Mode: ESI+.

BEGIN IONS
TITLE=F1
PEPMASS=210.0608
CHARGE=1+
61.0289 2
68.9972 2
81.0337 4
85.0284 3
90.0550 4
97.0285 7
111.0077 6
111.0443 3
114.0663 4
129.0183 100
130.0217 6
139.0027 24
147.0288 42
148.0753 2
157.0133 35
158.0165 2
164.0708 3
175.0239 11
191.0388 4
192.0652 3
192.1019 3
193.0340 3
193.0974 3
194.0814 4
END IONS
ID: [M+NH4]+ of C6H8O7, probably Citric acid, O=C(O)CC(O)(CC(=O)O)C(=O)O. (p = 0.90). Retention time: 0.4 min.
Peaks:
97.0285: C5H5O2+
111.0077: C5H3O3+ (loss of CH9NO4)
129.0183: C5H5O4+ (loss of CH7NO3)
147.0288: C5H7O5+ (loss of CH5NO2)
157.0133: C6H5O5+ (loss of 2 H2O + NH3)
175.0239: C6H7O6+ (loss of H2O + NH3)
Ranked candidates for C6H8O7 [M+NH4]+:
Citric acid, O=C(O)CC(O)(CC(=O)O)C(=O)O, p=90%
not listed, p=10%

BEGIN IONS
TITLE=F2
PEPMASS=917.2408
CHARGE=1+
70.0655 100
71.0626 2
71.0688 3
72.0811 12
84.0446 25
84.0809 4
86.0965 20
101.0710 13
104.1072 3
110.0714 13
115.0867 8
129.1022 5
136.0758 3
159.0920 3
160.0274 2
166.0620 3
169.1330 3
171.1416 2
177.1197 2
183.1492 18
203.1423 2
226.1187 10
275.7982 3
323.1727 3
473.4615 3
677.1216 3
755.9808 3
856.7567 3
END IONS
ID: By mass alone: 129.1022 C6H13N2O+, 115.0867 C5H11N2O+, 110.0714 C5H8N3+, 101.0710 C4H9N2O+, 86.0965 C5H12N+, 84.0446 C4H6NO+, 72.0811 C4H10N+, 70.0655 C4H8N+. No formula scored well. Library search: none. Retention time: 4.8 min.

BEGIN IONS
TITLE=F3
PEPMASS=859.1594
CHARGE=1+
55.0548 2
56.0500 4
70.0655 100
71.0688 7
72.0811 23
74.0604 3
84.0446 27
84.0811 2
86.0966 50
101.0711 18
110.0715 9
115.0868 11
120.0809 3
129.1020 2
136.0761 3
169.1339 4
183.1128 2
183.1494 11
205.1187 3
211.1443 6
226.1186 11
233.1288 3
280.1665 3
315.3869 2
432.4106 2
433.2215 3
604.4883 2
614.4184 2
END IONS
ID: By mass alone: 115.0868 C5H11N2O+, 110.0715 C5H8N3+, 101.0711 C4H9N2O+, 86.0966 C5H12N+, 84.0446 C4H6NO+, 72.0811 C4H10N+, 70.0655 C4H8N+. No formula scored well. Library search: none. Retention time: 4.1 min.

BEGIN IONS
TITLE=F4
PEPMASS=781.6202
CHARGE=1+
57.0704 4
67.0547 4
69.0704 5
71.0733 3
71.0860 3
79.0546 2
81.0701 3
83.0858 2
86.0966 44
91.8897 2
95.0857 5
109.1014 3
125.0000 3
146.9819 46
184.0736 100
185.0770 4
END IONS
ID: By mass alone: 95.0857 C7H11+, 86.0966 C5H12N+, 69.0704 C5H9+. No formula scored well. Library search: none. Retention time: 6.8 min.

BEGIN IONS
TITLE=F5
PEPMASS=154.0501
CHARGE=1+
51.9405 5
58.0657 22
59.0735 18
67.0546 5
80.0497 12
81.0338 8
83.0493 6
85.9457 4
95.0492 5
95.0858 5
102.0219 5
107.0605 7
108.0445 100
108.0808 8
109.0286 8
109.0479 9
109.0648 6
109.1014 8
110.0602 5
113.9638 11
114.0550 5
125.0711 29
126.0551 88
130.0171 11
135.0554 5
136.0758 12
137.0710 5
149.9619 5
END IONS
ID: Precursor loses CO to 126.0551, CH2O2 to 108.0445, C2H2O3 to 80.0497. Ranked ion formulas (unconfirmed): C7H8NO3+, score 0.88. If right, neutral C7H7NO3, [M+H]+. If C7H8NO3+: fragments: 126.0551 C6H8NO2+, 110.0602 C6H8NO+, 109.0286 C6H5O2+, 108.0445 C6H6NO+, 95.0492 C6H7O+, 83.0493 C5H7O+, 81.0338 C5H5O+, 80.0497 C5H6N+, 67.0546 C5H7+. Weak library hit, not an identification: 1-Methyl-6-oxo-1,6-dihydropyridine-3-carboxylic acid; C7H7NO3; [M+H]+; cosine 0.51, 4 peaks. Retention time: 4.0 min.

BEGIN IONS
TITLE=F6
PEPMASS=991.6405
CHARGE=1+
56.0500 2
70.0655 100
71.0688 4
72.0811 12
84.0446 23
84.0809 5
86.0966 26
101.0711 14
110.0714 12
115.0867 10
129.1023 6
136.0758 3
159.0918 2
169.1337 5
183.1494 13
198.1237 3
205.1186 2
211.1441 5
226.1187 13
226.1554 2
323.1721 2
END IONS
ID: By mass alone: 169.1337 C9H17N2O+, 129.1023 C6H13N2O+, 115.0867 C5H11N2O+, 110.0714 C5H8N3+, 101.0711 C4H9N2O+, 86.0966 C5H12N+, 84.0809 C5H10N+, 84.0446 C4H6NO+, 72.0811 C4H10N+, 70.0655 C4H8N+. No formula scored well. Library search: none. Retention time: 3.9 min.

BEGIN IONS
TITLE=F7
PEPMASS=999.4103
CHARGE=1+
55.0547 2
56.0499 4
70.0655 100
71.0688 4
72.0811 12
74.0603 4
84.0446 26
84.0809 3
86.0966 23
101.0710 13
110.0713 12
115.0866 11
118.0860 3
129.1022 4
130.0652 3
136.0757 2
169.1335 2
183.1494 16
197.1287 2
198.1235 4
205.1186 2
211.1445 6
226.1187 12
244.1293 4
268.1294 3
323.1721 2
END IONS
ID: By mass alone: 115.0866 C5H11N2O+, 110.0713 C5H8N3+, 101.0710 C4H9N2O+, 86.0966 C5H12N+, 84.0446 C4H6NO+, 72.0811 C4H10N+, 70.0655 C4H8N+. No formula scored well. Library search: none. Retention time: 3.9 min.

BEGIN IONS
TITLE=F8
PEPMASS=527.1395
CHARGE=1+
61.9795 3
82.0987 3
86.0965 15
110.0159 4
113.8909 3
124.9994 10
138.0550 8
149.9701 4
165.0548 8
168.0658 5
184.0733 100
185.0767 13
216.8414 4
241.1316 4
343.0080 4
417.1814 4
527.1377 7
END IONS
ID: By mass alone: 168.0658 C8H10NO3+, 138.0550 C7H8NO2+, 86.0965 C5H12N+. No formula scored well. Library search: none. Retention time: 0.3 min.

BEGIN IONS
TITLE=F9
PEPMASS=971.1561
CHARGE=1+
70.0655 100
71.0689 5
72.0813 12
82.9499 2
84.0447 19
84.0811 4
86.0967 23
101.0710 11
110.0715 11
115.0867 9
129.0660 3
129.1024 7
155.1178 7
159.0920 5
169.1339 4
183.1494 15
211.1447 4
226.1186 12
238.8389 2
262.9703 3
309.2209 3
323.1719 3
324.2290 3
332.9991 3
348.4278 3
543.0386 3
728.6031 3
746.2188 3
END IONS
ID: By mass alone: 155.1178 C8H15N2O+, 129.1024 C6H13N2O+, 115.0867 C5H11N2O+, 110.0715 C5H8N3+, 101.0710 C4H9N2O+, 86.0967 C5H12N+, 84.0447 C4H6NO+, 72.0813 C4H10N+, 70.0655 C4H8N+. No formula scored well. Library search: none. Retention time: 4.1 min.

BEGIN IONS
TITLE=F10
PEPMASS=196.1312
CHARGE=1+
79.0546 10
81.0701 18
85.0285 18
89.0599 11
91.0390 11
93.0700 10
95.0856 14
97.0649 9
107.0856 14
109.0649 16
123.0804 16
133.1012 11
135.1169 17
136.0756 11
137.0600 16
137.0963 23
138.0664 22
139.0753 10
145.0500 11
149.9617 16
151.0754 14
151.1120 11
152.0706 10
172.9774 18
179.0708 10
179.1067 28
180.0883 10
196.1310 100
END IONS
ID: Ion formula C9H19NNaO2+; adduct and structure open. Another ion of the same compound would help confirm this. Retention time: 1.3 min.

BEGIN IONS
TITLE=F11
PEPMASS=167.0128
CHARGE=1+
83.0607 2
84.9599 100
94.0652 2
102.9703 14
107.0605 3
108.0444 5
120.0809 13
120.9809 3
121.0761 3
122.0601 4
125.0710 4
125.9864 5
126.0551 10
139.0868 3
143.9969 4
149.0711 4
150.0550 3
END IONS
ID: Probably not a sample metabolite as such: calcium adduct ion, CaC5H7N2O2+. (p = 0.65). Retention time: 0.5 min.

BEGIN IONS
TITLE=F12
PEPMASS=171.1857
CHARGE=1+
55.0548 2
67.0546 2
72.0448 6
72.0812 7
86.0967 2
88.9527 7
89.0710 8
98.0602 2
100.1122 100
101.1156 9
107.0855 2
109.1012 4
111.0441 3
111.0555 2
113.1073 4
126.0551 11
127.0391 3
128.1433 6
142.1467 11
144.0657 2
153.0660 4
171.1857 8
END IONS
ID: Likely formula C10H22N2 ([M+H]+, ion C10H23N2+). (p = 0.88). Retention time: 4.9 min.
Peaks:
72.0812: C4H10N+ (loss of C6H13N)
100.1122: C6H14N+ (loss of C4H9N)
128.1433: C8H18N+ (loss of C2H5N)
171.1857: C10H23N2+ (precursor)

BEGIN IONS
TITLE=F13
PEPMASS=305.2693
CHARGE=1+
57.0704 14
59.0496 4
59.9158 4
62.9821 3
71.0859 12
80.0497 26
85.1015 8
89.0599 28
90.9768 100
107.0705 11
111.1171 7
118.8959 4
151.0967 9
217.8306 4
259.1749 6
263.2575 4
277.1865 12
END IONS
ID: Best ion formula, uncertain: C17H37O4+. Another ion of the same compound would help confirm this. Retention time: 5.5 min.

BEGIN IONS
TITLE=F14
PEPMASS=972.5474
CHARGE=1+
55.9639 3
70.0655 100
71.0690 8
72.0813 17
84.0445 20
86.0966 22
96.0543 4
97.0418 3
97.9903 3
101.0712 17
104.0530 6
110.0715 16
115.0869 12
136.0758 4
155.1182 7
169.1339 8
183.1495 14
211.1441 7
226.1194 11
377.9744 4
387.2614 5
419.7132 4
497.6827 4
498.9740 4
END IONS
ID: By mass alone: 169.1339 C9H17N2O+, 155.1182 C8H15N2O+, 115.0869 C5H11N2O+, 110.0715 C5H8N3+, 101.0712 C4H9N2O+, 86.0966 C5H12N+, 84.0445 C4H6NO+, 72.0813 C4H10N+, 70.0655 C4H8N+. No formula scored well. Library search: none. Retention time: 4.4 min.

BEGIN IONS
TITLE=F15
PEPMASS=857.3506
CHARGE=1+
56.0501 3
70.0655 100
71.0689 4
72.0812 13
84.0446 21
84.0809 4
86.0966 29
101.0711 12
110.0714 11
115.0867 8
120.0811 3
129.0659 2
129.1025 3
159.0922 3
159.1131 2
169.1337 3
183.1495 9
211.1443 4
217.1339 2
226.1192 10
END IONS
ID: By mass alone: 115.0867 C5H11N2O+, 110.0714 C5H8N3+, 101.0711 C4H9N2O+, 86.0966 C5H12N+, 84.0446 C4H6NO+, 72.0812 C4H10N+, 70.0655 C4H8N+. No formula scored well. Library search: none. Retention time: 4.0 min.

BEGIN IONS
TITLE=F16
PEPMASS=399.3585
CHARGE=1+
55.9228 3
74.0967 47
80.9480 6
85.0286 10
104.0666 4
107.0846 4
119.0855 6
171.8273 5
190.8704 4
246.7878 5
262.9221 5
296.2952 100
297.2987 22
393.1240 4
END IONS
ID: [M+H]+ of C23H46N2O3; probably pendecamaine, CCCCCCCCCCCCCCCC(=O)NCCC[N+](C)(C)CC(=O)[O-] or a near isomer. This scan alone may not settle the call. (p = 0.78). Retention time: 5.0 min.
Peaks:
74.0967: C4H12N+
85.0286: C4H5O2+
119.0855: C9H11+
296.2952: C19H38NO+
Ranked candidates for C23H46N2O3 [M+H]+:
pendecamaine, CCCCCCCCCCCCCCCC(=O)NCCC[N+](C)(C)CC(=O)[O-], p=78%
not listed, p=22%

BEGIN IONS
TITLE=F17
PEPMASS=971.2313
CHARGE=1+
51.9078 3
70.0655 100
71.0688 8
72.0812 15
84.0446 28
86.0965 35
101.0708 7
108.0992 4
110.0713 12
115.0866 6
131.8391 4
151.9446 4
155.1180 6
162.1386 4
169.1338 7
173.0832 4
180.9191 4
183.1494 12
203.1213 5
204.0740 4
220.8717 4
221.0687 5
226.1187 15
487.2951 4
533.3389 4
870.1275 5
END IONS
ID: By mass alone: 169.1338 C9H17N2O+, 155.1180 C8H15N2O+, 115.0866 C5H11N2O+, 110.0713 C5H8N3+, 101.0708 C4H9N2O+, 86.0965 C5H12N+, 84.0446 C4H6NO+, 72.0812 C4H10N+, 70.0655 C4H8N+. No formula scored well. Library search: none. Retention time: 4.3 min.

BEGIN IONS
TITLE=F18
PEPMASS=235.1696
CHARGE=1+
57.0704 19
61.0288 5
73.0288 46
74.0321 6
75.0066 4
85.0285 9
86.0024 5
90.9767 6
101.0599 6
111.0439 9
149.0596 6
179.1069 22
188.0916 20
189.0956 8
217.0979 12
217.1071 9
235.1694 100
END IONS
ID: Tentatively 3,5-Ditert-butyl-4-hydroxybenzaldehyde, CC(C)(C)c1cc(C=O)cc(C(C)(C)C)c1O (C15H22O2, [M+H]+). (p = 0.58). Retention time: 5.3 min.
Peaks:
57.0704: C4H9+
61.0288: C2H5O2+
73.0288: C3H5O2+
85.0285: C4H5O2+
101.0599: C5H9O2+
111.0439: C6H7O2+
149.0596: C9H9O2+ (loss of C6H14)
179.1069: C11H15O2+ (loss of C4H8)
235.1694: C15H23O2+ (precursor)
Ranked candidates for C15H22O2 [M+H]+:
3,5-Ditert-butyl-4-hydroxybenzaldehyde, CC(C)(C)c1cc(C=O)cc(C(C)(C)C)c1O, p=58%
3,5-Di-tert-butylsalicylaldehyde, CC(C)(C)c1cc(C=O)c(O)c(C(C)(C)C)c1, p=29%
not listed, p=13%

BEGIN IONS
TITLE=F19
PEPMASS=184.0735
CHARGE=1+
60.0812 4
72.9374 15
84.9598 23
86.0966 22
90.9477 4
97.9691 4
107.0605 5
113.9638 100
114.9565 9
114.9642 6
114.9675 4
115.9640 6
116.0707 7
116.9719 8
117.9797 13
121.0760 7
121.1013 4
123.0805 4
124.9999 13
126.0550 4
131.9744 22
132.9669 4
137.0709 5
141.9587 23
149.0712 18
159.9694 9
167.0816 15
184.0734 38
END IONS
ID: Ion formula C5H15NO4P+; adduct and structure open. Some main peaks are unassigned, so the spectrum may be mixed. Retention time: 2.1 min.

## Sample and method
Organism: Homo sapiens
Mass spectrometer: Q Exactive
Study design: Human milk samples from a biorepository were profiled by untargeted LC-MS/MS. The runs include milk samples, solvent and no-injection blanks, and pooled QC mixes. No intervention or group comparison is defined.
Sample metadata: material: human milk
Tags: Human milk, Breastmilk
